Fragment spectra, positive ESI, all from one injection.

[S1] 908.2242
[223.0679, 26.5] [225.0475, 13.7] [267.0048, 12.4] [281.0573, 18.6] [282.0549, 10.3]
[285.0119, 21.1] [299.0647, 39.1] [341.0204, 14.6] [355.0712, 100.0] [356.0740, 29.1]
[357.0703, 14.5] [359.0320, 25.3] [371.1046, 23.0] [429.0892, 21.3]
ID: Likely siloxane background ion. Estimated probability 0.95. Retention time: 13.0 min.

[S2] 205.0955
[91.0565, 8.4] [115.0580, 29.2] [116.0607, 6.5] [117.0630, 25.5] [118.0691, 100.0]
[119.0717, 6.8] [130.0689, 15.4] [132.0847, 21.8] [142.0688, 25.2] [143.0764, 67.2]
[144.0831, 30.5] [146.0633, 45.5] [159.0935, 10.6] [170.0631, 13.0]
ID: Tentative composition C11H13N2O2+. This scan alone may not settle the call. Some main peaks are unassigned, so the spectrum may be mixed. Retention time: 1.1 min.

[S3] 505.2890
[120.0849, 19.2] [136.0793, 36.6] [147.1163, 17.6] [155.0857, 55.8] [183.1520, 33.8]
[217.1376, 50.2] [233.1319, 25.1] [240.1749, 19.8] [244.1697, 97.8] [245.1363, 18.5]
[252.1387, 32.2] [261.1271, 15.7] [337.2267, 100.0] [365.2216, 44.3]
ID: Tentative composition C25H38N5O6+. The selected precursor is its M+1 isotope peak. Estimated probability 0.59. Retention time: 3.3 min.

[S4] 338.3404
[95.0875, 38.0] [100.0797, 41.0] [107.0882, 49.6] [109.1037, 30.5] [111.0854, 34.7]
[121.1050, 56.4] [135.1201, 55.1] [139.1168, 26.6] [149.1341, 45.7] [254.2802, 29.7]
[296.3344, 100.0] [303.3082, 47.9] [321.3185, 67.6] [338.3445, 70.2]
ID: Likely the lipid FA 22:1 amide (C22H43NO, [M+H]+). Some main peaks are unassigned, so the spectrum may be mixed. Retention time: 10.6 min.

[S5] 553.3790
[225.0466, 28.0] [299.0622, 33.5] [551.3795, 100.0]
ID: Likely siloxane background ion. This scan alone may not settle the call. Estimated probability 0.89. Retention time: 11.0 min.

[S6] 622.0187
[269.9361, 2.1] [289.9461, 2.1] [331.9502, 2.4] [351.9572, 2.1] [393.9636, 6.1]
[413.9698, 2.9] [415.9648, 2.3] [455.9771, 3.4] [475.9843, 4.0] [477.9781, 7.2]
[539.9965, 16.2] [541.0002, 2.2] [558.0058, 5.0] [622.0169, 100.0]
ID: Likely inorganic or metal-containing ion. Estimated probability 0.80. Retention time: 14.0 min.

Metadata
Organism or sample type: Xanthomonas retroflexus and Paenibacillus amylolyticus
MS platform: microTOF LC
This injection: extract: pooled methanol, butanol and ethyl acetate; treatment: co-culture interaction zone; medium: 50% tryptic soy agar; time: 24 h
Data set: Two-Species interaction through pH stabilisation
